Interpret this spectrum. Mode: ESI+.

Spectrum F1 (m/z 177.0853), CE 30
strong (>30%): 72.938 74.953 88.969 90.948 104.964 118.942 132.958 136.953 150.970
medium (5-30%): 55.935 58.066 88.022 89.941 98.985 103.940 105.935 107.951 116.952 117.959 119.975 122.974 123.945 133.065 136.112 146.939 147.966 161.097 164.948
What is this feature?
No formula scored well. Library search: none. Eluted at 3.8 min.

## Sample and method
Organism or sample type: Homo sapiens
MS platform: Agilent 6545 QTOF
Sample metadata: genotype: control (empty vector); strain: MDA-MB-231; material: breast cancer cells; extract: 80% methanol; chromatography: Reversed phase; Agilent InfityLab Poroshell 120 SB-C18 (100 x 2.1mm, 2.7um)
Dataset: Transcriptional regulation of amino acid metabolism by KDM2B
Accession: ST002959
